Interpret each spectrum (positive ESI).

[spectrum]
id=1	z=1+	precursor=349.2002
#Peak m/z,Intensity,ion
81.0702,7.7,C6H9+
91.0546,2.7,C7H7+
95.0856,9.0,C7H11+
97.0652,3.0,C6H9O+
101.0599,3.8,C5H9O2+
105.0702,2.7,C8H9+
107.0858,3.6,C8H11+
109.1013,3.5,C8H13+
119.0853,3.4,C9H11+
121.1012,3.8,C9H13+
123.0806,6.8,C8H11O+
123.1173,3.1,C9H15+
145.1014,2.9,C11H13+
147.0807,8.0,C10H11O+
151.0753,11.8,C9H11O2+
159.1171,3.3,C12H15+
161.0963,4.1,C11H13O+
163.1116,8.1,C11H15O+
185.1330,3.5,C14H17+
201.1274,3.5,C14H17O+
215.1442,2.8,C15H19O+
225.1273,2.8,
243.1382,4.1,C16H19O2+
243.1738,2.8,C17H23O+
267.1744,2.7,C19H23O+
271.1705,3.5,C18H23O2+
285.1850,6.6,C19H25O2+
289.1423,3.3,
291.1567,7.1,
303.1576,2.9,
303.1940,6.8,
313.1804,3.5,C20H25O3+
317.1746,4.4,C19H25O4+
331.1554,5.1,
331.1900,16.5,C20H27O4+
349.1995,100.0,C20H29O5+ (precursor)
Interpretation: Best ion formula, uncertain: C20H29O5+. Estimated probability 0.62. Retention time: 8.2 min.

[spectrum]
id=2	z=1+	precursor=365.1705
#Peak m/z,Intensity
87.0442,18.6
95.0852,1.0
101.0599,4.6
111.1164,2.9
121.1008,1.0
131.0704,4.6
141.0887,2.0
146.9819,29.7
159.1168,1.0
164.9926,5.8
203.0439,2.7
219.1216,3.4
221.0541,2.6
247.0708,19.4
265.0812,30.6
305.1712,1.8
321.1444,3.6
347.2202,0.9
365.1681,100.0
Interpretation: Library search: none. Candidate ion formulas, none certain: C14H31NaO7P+ (score 0.21, explains 85%). Fragments with one fitting formula: 131.0704 C6H11O3+, 111.1164 C8H15+, 101.0599 C5H9O2+, 87.0442 C4H7O2+. Retention time: 8.2 min.

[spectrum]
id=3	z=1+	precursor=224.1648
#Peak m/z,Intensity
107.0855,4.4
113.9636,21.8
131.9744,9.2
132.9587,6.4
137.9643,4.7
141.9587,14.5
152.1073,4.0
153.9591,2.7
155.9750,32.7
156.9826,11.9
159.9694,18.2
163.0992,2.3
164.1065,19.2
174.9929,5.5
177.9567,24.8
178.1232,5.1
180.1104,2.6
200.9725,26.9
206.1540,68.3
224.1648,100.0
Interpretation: Likely formula C13H21NO2 ([M+H]+, ion C13H22NO2+). Retention time: 8.2 min.

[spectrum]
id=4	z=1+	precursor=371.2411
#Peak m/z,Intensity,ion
91.0544,4.7,C7H7+
119.0854,0.6,C9H11+
121.1011,0.5,C9H13+
329.1935,10.9,C15H30NaO6+
371.2411,100.0,C18H36NaO6+ (precursor)
Interpretation: Best ion formula, uncertain: C18H36NaO6+. Estimated probability 0.88. Retention time: 8.3 min.

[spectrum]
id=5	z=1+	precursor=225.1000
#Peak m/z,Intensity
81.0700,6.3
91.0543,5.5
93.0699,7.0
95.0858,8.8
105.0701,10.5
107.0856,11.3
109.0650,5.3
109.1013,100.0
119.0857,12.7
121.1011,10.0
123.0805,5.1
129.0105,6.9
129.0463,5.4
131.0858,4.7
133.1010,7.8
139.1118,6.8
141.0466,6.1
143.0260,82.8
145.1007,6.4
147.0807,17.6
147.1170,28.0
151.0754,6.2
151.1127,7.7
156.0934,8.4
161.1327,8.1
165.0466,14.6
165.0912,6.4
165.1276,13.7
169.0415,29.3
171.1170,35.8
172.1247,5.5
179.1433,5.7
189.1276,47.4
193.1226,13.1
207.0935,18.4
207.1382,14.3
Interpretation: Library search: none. Formula: undetermined. Fragments with one fitting formula: 133.1010 C10H13+, 123.0805 C8H11O+, 121.1011 C9H13+, 119.0857 C9H11+, 109.1013 C8H13+, 109.0650 C7H9O+, 107.0856 C8H11+, 105.0701 C8H9+, 95.0858 C7H11+, 93.0699 C7H9+, 91.0543 C7H7+, 81.0700 C6H9+. Retention time: 8.3 min.

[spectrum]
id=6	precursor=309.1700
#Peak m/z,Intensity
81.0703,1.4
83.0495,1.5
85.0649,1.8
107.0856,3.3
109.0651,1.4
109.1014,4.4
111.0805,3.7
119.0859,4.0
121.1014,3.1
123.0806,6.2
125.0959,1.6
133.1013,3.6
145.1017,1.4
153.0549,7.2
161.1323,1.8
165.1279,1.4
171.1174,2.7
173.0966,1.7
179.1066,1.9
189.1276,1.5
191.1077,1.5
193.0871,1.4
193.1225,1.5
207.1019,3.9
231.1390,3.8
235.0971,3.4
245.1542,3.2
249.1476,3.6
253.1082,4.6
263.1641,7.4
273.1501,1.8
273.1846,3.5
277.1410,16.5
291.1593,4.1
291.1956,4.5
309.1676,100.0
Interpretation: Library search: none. Formula: undetermined. Neutral losses: H2O to 291.1593, CH2O2 to 263.1641, C4H8 to 253.1082, CH2O2 + H2O to 245.1542. Fragments with one fitting formula: 171.1174 C13H15+, 165.1279 C11H17O+, 161.1323 C12H17+, 153.0549 C8H9O3+, 145.1017 C11H13+, 133.1013 C10H13+, 125.0959 C8H13O+, 123.0806 C8H11O+, 121.1014 C9H13+, 119.0859 C9H11+, 111.0805 C7H11O+, 109.1014 C8H13+, 109.0651 C7H9O+, 107.0856 C8H11+, 85.0649 C5H9O+, 83.0495 C5H7O+, 81.0703 C6H9+. Retention time: 8.3 min.

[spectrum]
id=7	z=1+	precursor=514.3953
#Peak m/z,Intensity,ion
83.0859,27.7,C6H11+
87.0441,5.2,C4H7O2+
89.0598,25.0,C4H9O2+
97.1012,3.9,
109.1016,3.9,
111.0806,12.1,C7H11O+
111.1170,11.5,C8H15+
117.0547,100.0,C5H9O3+
133.0859,22.0,C6H13O3+
143.1072,21.6,C8H15O2+
155.1064,4.7,C9H15O2+
161.0810,5.9,C7H13O4+
169.1589,5.8,C11H21O+
177.1126,3.7,
208.9356,3.0,
232.0396,3.0,
283.1730,4.0,
311.1714,6.6,
447.3487,3.1,
Interpretation: Best ion formula, uncertain: C25H56NO9+. Estimated probability 0.53. Retention time: 8.3 min.
Chance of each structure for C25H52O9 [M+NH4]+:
CCCCCCCCCOCCOCCOCCOCCOCCOCCOCCOCCO: 17%
not listed: 83%

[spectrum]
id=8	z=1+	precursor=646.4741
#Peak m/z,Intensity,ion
81.0703,5.2,C6H9+
83.0857,71.4,C6H11+
87.0442,16.9,C4H7O2+
89.0598,100.0,C4H9O2+
95.0856,6.1,C7H11+
97.1013,29.4,C7H13+
101.0600,20.7,C5H9O2+
103.0755,71.0,C5H11O2+
107.0702,3.3,
115.0758,6.7,C6H11O2+
117.0546,6.1,C5H9O3+
117.0911,44.9,C6H13O2+
131.0706,13.3,C6H11O3+
133.0860,72.3,C6H13O3+
140.0682,3.3,
147.1024,4.3,C7H15O3+
161.1179,30.7,C8H17O3+
175.1328,6.6,C9H19O3+
177.1123,26.8,C8H17O4+
219.1593,6.1,C11H23O4+
221.1382,4.9,C10H21O5+
415.2545,11.5,C18H39O10+
447.3471,13.4,
508.2884,3.5,
563.1897,3.2,
Interpretation: Tentatively CCCCCCCCCOCCOCCOCCOCCOCCOCCOCCOCCOCCOCCOCCO or a related isomer (C31H64O12, [M+NH4]+). Likely class: Organooxygen compounds. Estimated probability 0.51. Retention time: 8.4 min.

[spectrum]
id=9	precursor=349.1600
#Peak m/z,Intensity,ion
79.0546,1.9,
81.0701,12.0,C6H9+
87.0441,2.1,C4H7O2+
97.0649,7.5,C6H9O+
99.0805,24.8,C6H11O+
101.0962,5.2,C6H13O+
115.0755,28.0,C6H11O2+
117.0911,10.3,C6H13O2+
157.1226,51.6,C9H17O2+
175.1335,1.8,
313.1785,1.8,
331.1898,2.8,
349.1626,100.0,C14H25N2O8+ (precursor)
Interpretation: Best ion formula, uncertain: C14H25N2O8+. This spectrum alone may not be enough to confirm it. Estimated probability 0.50. Retention time: 8.4 min.

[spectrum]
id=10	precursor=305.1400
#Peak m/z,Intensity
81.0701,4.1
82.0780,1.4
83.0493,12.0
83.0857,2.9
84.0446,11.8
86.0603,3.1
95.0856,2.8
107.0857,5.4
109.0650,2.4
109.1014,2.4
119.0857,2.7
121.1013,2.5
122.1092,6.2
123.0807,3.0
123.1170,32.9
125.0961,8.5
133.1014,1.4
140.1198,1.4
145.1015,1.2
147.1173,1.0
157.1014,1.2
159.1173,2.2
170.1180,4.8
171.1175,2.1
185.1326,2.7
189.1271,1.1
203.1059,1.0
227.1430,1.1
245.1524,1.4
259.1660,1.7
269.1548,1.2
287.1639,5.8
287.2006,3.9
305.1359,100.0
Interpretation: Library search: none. Candidate ion formulas, none certain: C18H17N4O+ (score 0.79, explains 85%). The first would be C18H16N4O as [M+H]+. Assuming C18H17N4O+: fragments: 133.1014 C10H13+, 123.0807 C8H11O+, 119.0857 C9H11+, 109.0650 C7H9O+, 107.0857 C8H11+, 95.0856 C7H11+, 86.0603 C4H8NO+, 84.0446 C4H6NO+, 83.0857 C6H11+, 83.0493 C5H7O+, 81.0701 C6H9+. Retention time: 8.4 min.

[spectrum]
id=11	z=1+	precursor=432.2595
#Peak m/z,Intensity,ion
87.0442,67.3,C4H7O2+
89.0597,8.1,C4H9O2+
91.0544,100.0,C7H7+
131.0704,90.8,C6H11O3+
133.0861,10.9,C6H13O3+
175.0966,21.6,C8H15O4+
Interpretation: [M+NH4]+ of C21H34O8; best candidate, uncertain: COC(=O)CCOCCOCCOCCOCCOCCOCc1ccccc1. Likely class: Benzene and substituted derivatives. Estimated probability 0.62. Retention time: 8.4 min.
Chance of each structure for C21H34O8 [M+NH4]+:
COC(=O)CCOCCOCCOCCOCCOCCOCc1ccccc1: 62%
CC(=O)OCCOCCOCCOCCOCCOCCOCc1ccccc1: 6%
not listed: 32%

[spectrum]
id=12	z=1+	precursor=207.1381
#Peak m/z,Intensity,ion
91.0544,13.2,C7H7+
93.0699,21.5,C7H9+
95.0493,40.3,C6H7O+
95.0854,20.2,C7H11+
105.0701,32.1,C8H9+
107.0857,28.1,C8H11+
109.0654,18.8,C7H9O+
109.1013,15.4,C8H13+
115.9646,18.4,
119.0857,45.3,C9H11+
121.0649,13.9,C8H9O+
121.1013,24.9,C9H13+
123.0805,15.5,C8H11O+
123.1169,13.0,C9H15+
131.0853,10.5,C10H11+
133.1014,31.4,C10H13+
135.1168,10.9,C10H15+
143.0859,10.6,C11H11+
147.0808,26.3,C10H11O+
147.1171,42.5,C11H15+
149.0963,26.5,C10H13O+
151.0752,12.0,C9H11O2+
151.1120,11.1,C10H15O+
161.0964,15.8,C11H13O+
161.1331,27.7,C12H17+
165.0916,11.5,C10H13O2+
165.1134,12.1,
165.1279,16.2,C11H17O+
171.1168,12.2,C13H15+
175.0753,23.6,
175.0884,10.6,
179.1433,14.6,C12H19O+
189.0911,66.7,
189.1276,26.5,C13H17O+
189.1640,19.1,
207.1384,100.0,C13H19O2+ (precursor)
Interpretation: Ion formula C13H19O2+; adduct and structure open. Estimated probability 0.99. Retention time: 8.4 min.

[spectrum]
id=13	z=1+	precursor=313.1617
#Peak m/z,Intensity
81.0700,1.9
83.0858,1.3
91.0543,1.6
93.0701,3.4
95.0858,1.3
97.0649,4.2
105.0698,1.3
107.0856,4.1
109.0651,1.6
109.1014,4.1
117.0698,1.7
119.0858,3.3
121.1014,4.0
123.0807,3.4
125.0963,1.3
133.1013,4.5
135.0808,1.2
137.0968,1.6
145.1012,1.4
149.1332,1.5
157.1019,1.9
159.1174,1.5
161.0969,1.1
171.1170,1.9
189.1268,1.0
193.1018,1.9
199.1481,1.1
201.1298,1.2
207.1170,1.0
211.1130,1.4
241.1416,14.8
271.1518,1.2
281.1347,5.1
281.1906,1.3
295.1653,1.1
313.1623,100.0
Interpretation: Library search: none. Formula: undetermined. Neutral losses: CH4O to 281.1347. Fragments with one fitting formula: 171.1170 C13H15+, 159.1174 C12H15+, 157.1019 C12H13+, 149.1332 C11H17+, 145.1012 C11H13+, 137.0968 C9H13O+, 135.0808 C9H11O+, 133.1013 C10H13+, 125.0963 C8H13O+, 123.0807 C8H11O+, 121.1014 C9H13+, 119.0858 C9H11+, 117.0698 C9H9+, 109.1014 C8H13+, 109.0651 C7H9O+, 107.0856 C8H11+, 105.0698 C8H9+, 97.0649 C6H9O+, 95.0858 C7H11+, 93.0701 C7H9+, 91.0543 C7H7+, 83.0858 C6H11+, 81.0700 C6H9+. Retention time: 8.4 min.

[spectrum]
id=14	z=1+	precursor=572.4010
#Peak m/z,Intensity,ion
81.0702,11.1,C6H9+
83.0857,97.5,C6H11+
87.0442,14.0,C4H7O2+
89.0599,24.8,C4H9O2+
95.0855,7.1,C7H11+
97.1013,34.7,C7H13+
103.0391,100.0,C4H7O3+
103.0753,4.9,C5H11O2+
107.0705,3.4,
109.1014,5.2,C8H13+
121.0860,4.1,C5H13O3+
131.0704,12.8,C6H11O3+
133.0860,28.2,C6H13O3+
137.1328,3.7,
147.0654,16.2,C6H11O4+
157.1588,3.0,
163.0967,4.3,C7H15O4+
177.1124,6.4,C8H17O4+
191.0913,8.3,C8H15O5+
197.1901,5.7,C13H25O+
207.1231,7.2,C9H19O5+
235.1177,15.1,C10H19O6+
313.1855,3.3,
323.1696,7.7,
341.1808,24.2,C14H29O9+
447.3482,6.6,
537.3679,4.5,
Interpretation: Likely formula C27H54O11 ([M+NH4]+, ion C27H58NO11+). This scan alone may not settle the call. Estimated probability 0.74. Retention time: 8.5 min.

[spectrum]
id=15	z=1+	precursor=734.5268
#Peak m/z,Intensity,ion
81.0702,8.5,C6H9+
83.0857,71.3,C6H11+
87.0442,19.0,C4H7O2+
89.0598,100.0,C4H9O2+
95.0857,3.5,
97.1013,26.9,C7H13+
117.0914,5.8,C6H13O2+
131.0704,6.2,C6H11O3+
133.0860,86.8,C6H13O3+
177.1123,21.9,C8H17O4+
221.1407,5.2,
447.3475,5.6,
503.3032,7.0,
Interpretation: Likely formula C35H72O14 ([M+NH4]+, ion C35H76NO14+). Estimated probability 0.88. Retention time: 8.5 min.

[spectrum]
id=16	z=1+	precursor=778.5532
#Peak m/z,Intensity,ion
81.0703,7.5,C6H9+
83.0858,65.1,C6H11+
87.0441,16.1,C4H7O2+
89.0598,100.0,C4H9O2+
95.0853,3.0,
97.1013,24.0,C7H13+
117.0911,6.3,C6H13O2+
131.0703,6.4,C6H11O3+
133.0860,68.8,C6H13O3+
175.0966,5.3,C8H15O4+
177.1124,20.8,C8H17O4+
447.3471,5.6,
Interpretation: Likely formula C37H76O15 ([M+NH4]+, ion C37H80NO15+). Estimated probability 0.75. Retention time: 8.5 min.
Chance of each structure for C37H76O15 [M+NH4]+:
CCCCCCCCCOCCOCCOCCOCCOCCOCCOCCOCCOCCOCCOCCOCCOCCOCCO: 38%
not listed: 62%

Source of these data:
Source: Pseudo-nitzschia subpacifica
Instrument: Q-Exactive
Material: culture dissolved organic matter
Extract: filtered (DOM)
Title: Pseudonitzschia Metabolomes
MassIVE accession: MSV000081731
